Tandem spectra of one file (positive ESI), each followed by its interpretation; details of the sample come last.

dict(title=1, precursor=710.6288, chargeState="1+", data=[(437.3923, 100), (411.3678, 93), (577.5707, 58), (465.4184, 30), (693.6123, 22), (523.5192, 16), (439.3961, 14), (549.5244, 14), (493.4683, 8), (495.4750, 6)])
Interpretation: Composition C43H84NO6+; not identified further. A better scan would help confirm this. Eluted at 1529 s.

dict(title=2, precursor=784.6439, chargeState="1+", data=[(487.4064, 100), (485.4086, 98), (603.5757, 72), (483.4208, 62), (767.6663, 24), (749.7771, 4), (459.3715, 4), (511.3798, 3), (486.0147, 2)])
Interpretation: Composition C49H86NO6+; not identified further. Likely class: Glycerolipids. A better scan would help confirm this. Eluted at 1522 s.
Annotated peaks: 603.5757 = C43H73N+• | 483.4208 = C33H55O2+

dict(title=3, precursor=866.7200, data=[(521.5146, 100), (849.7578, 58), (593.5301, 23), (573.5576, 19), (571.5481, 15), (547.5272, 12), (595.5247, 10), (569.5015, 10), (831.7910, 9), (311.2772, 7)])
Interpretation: Best ion formula, uncertain: C55H96NO6+. Eluted at 1584 s.
Annotated peaks: 593.5301 = C41H69O2+ | 573.5576 = C39H73O2+

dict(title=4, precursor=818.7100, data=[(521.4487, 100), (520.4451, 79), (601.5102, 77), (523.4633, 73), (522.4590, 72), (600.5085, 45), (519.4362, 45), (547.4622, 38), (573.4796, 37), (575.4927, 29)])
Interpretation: Unassigned. Eluted at 1578 s.

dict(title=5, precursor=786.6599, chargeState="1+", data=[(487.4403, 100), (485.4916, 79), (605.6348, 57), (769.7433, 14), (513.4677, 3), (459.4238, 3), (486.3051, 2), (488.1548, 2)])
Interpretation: Composition C49H88NO6+; not identified further. Likely class: Glycerolipids. A better scan would help confirm this. Eluted at 1556 s.
Annotated peaks: 487.4403 = C32H57NO2+• | 485.4916 = C31H65O3+

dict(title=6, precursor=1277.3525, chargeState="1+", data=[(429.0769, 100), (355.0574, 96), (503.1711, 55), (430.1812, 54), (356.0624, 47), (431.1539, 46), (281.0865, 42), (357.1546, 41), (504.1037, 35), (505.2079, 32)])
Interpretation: Reads as siloxane background ion. A better scan would help confirm this. Eluted at 1579 s.

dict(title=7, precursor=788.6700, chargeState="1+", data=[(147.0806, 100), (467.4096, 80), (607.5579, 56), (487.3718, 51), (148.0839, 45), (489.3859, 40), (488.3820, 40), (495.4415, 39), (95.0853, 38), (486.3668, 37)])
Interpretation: By mass alone: 95.0853 C7H11+. Eluted at 1556 s.

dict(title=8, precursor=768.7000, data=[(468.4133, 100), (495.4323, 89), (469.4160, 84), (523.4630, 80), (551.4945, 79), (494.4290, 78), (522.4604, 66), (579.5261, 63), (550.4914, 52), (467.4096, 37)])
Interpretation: Best ion formula, uncertain: C47H92NO6+. What was isolated is the M+2 isotope of that ion. Eluted at 1599 s.

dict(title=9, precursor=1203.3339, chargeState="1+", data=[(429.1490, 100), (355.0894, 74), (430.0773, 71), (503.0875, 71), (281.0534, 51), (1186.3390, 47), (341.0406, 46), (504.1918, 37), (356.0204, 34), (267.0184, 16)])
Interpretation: Reads as siloxane background ion. A better scan would help confirm this. Eluted at 1559 s.

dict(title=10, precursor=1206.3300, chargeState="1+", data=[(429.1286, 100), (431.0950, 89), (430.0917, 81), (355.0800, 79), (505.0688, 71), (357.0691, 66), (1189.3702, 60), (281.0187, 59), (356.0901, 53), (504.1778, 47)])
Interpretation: Reads as siloxane background ion. A better scan would help confirm this. Eluted at 1552 s.

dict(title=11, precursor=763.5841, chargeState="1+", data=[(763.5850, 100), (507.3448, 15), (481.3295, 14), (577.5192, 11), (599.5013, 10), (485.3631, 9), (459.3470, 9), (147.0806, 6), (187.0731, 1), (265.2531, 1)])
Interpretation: C47H80NaO6+; most likely C47H80O6 as [M+Na]+. No structure assigned. Likely class: Glycerolipids. Another ion of the same compound would help confirm this. Eluted at 1512 s.
Annotated peaks: 763.5850 = C47H80NaO6+ (precursor) | 507.3448 = C31H48NaO4+ | 485.3631 = C31H49O4+ | 459.3470 = C29H47O4+ | 265.2531 = C18H33O+ | 187.0731 = C10H12NaO2+ | 147.0806 = C10H11O+

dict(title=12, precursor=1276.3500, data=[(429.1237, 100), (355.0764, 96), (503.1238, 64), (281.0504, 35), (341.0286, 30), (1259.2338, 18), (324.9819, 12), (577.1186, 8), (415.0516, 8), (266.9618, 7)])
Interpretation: Reads as siloxane background ion. A better scan would help confirm this. Eluted at 1570 s.

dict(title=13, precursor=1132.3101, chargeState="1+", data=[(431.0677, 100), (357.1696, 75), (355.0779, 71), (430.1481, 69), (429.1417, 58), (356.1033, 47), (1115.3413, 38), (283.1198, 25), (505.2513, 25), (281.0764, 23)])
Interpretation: Reads as siloxane background ion. A better scan would help confirm this. Eluted at 1540 s.

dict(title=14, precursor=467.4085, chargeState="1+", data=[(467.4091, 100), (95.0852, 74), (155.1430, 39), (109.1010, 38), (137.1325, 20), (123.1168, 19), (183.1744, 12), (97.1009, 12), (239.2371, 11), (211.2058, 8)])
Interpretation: Best ion formula, uncertain: C29H55O4+. Likely class: Glycerolipids. Eluted at 1600 s.
Annotated peaks: 467.4091 = C29H55O4+ (precursor) | 239.2371 = C16H31O+ | 211.2058 = C14H27O+ | 183.1744 = C12H23O+ | 155.1430 = C10H19O+ | 137.1325 = C10H17+ | 123.1168 = C9H15+ | 109.1010 = C8H13+ | 97.1009 = C7H13+ | 95.0852 = C7H11+

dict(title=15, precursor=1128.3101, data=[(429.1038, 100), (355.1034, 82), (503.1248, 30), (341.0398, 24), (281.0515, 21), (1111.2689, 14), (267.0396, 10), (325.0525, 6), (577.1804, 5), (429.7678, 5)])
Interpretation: Reads as siloxane background ion. A better scan would help confirm this. Eluted at 1531 s.

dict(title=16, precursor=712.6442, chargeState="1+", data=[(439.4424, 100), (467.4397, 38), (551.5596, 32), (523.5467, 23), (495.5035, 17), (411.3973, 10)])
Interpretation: Best ion formula, uncertain: C43H86NO6+. Eluted at 1567 s.

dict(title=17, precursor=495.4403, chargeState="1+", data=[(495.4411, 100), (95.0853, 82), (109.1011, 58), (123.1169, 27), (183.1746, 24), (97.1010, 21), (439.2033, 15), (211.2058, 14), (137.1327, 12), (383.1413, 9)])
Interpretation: Best ion formula, uncertain: C31H59O4+. Eluted at 1561 s.
Annotated peaks: 495.4411 = C31H59O4+ (precursor) | 211.2058 = C14H27O+ | 183.1746 = C12H23O+ | 137.1327 = C10H17+ | 123.1169 = C9H15+ | 109.1011 = C8H13+ | 97.1010 = C7H13+ | 95.0853 = C7H11+

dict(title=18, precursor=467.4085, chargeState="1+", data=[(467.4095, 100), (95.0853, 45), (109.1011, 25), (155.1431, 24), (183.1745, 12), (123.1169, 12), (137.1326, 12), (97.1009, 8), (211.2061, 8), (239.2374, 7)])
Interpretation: Best ion formula, uncertain: C29H55O4+. Eluted at 1560 s.
Annotated peaks: 467.4095 = C29H55O4+ (precursor) | 239.2374 = C16H31O+ | 211.2061 = C14H27O+ | 183.1745 = C12H23O+ | 155.1431 = C10H19O+ | 137.1326 = C10H17+ | 123.1169 = C9H15+ | 109.1011 = C8H13+ | 97.1009 = C7H13+ | 95.0853 = C7H11+

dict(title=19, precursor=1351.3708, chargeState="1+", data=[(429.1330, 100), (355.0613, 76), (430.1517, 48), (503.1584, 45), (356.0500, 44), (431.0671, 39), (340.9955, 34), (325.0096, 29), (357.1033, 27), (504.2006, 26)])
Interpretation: Reads as siloxane background ion. A better scan would help confirm this. Eluted at 1595 s.

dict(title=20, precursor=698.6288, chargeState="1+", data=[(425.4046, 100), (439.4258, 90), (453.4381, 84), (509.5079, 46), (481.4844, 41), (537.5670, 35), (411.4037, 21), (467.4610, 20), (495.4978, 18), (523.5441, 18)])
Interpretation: Composition C42H84NO6+; not identified further. A better scan would help confirm this. Eluted at 1543 s.

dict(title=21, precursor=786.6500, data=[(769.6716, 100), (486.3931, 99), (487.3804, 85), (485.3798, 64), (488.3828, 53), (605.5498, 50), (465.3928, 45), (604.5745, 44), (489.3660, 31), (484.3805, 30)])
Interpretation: Best ion formula, uncertain: C49H86NO6+. What was isolated is the M+2 isotope of that ion. Eluted at 1520 s.

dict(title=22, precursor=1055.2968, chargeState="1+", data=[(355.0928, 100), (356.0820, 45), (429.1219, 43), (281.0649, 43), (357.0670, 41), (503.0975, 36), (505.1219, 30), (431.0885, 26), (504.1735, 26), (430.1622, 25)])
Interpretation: Reads as siloxane background ion. A better scan would help confirm this. Eluted at 1507 s.

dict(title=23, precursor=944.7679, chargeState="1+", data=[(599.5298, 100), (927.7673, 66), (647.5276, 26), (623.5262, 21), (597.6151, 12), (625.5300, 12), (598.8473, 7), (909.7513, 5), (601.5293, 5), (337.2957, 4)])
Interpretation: Best ion formula, uncertain: C61H102NO6+. A better scan would help confirm this. Eluted at 1593 s.
Annotated peaks: 927.7673 = C61H101NO5+• | 623.5262 = C38H71O6+ | 599.5298 = C39H69NO3+• | 597.6151 = C39H81O3+

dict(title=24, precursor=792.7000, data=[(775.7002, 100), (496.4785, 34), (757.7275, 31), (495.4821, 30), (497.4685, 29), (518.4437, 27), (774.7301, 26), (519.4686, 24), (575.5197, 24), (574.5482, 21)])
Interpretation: Best ion formula, uncertain: C49H92NO6+. What was isolated is the M+2 isotope of that ion. Eluted at 1578 s.

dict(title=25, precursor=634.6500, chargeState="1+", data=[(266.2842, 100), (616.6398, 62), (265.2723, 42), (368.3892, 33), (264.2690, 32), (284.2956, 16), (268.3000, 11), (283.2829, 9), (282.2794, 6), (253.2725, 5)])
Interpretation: Composition C42H84NO2+; not identified further. Eluted at 1520 s.
Annotated peaks: 616.6398 = C42H82NO+ (H2O lost) | 368.3892 = C24H50NO+ | 284.2956 = C18H38NO+ | 282.2794 = C18H36NO+ | 268.3000 = C18H38N+ | 266.2842 = C18H36N+ | 264.2690 = C18H34N+
Possible structures for C42H83NO2 [M+H]+ (probability): N-[(E,2S,3R)-3-hydroxyoctadec-4-en-2-yl]tetracosanamide, CCCCCCCCCCCCCC=CC(O)C(C)NC(=O)CCCCCCCCCCCCCCCCCCCCCCC (0.30) | none of these (0.70)

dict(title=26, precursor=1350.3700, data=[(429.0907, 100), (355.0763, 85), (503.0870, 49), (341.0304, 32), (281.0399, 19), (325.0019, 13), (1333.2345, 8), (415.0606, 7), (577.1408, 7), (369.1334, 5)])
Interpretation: Reads as siloxane background ion. A better scan would help confirm this. Eluted at 1587 s.

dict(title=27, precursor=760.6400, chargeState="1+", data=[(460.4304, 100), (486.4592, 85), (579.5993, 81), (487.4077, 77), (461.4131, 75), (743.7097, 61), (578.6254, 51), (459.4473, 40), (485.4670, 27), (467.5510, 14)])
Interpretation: Best ion formula, uncertain: C47H86NO6+. A better scan would help confirm this. Eluted at 1513 s.

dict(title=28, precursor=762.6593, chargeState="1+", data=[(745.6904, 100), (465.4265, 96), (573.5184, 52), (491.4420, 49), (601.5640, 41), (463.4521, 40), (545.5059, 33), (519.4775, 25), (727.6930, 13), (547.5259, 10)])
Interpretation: Best ion formula, uncertain: C47H88NO6+. A better scan would help confirm this. Eluted at 1530 s.

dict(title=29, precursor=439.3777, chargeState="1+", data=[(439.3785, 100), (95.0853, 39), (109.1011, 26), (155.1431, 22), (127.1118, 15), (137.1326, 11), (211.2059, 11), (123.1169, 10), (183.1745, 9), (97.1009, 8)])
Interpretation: Best ion formula, uncertain: C27H51O4+. Likely class: Glycerolipids. Eluted at 1563 s.
Annotated peaks: 439.3785 = C27H51O4+ (precursor) | 211.2059 = C14H27O+ | 183.1745 = C12H23O+ | 155.1431 = C10H19O+ | 137.1326 = C10H17+ | 127.1118 = C8H15O+ | 123.1169 = C9H15+ | 109.1011 = C8H13+ | 97.1009 = C7H13+ | 95.0853 = C7H11+

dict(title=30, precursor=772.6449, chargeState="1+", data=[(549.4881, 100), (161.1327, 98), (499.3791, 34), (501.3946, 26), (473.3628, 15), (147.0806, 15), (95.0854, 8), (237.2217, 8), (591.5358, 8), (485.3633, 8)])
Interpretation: Best ion formula, uncertain: C48H86NO6+. Eluted at 1527 s.
Annotated peaks: 591.5358 = C38H71O4+ | 549.4881 = C35H65O4+ | 501.3946 = C32H53O4+ | 499.3791 = C32H51O4+ | 485.3633 = C31H49O4+ | 473.3628 = C30H49O4+ | 237.2217 = C16H29O+ | 161.1327 = C12H17+ | 147.0806 = C10H11O+ | 95.0854 = C7H11+

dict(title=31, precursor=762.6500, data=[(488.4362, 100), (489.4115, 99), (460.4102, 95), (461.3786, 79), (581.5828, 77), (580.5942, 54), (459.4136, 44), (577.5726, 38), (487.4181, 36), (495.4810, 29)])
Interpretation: Best ion formula, uncertain: C47H86NO6+. What was isolated is the M+2 isotope of that ion. Eluted at 1557 s.

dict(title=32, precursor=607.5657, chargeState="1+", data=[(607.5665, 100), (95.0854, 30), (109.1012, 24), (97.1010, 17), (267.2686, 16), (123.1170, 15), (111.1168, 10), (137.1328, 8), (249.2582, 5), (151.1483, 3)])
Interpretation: Composition C39H75O4+; not identified further. Likely class: Glycerolipids. Eluted at 1504 s.
Annotated peaks: 607.5665 = C39H75O4+ (precursor) | 267.2686 = C18H35O+ | 249.2582 = C18H33+ | 151.1483 = C11H19+ | 137.1328 = C10H17+ | 123.1170 = C9H15+ | 111.1168 = C8H15+ | 109.1012 = C8H13+ | 97.1010 = C7H13+ | 95.0854 = C7H11+

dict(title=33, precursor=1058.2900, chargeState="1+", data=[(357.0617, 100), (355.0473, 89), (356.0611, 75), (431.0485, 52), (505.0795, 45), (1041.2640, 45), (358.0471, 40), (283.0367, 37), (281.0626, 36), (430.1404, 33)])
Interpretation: Reads as siloxane background ion. A better scan would help confirm this. Eluted at 1509 s.

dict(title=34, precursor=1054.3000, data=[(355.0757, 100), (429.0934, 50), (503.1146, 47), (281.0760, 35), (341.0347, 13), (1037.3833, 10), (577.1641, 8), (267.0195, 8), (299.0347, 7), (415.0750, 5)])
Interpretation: Reads as siloxane background ion. Eluted at 1507 s.

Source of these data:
Sample origin: Homo sapiens
MS platform: LTQ Velos ETD
Method: LC-MS/MS lipidomics, positive mode
Material: blood plasma
Clinical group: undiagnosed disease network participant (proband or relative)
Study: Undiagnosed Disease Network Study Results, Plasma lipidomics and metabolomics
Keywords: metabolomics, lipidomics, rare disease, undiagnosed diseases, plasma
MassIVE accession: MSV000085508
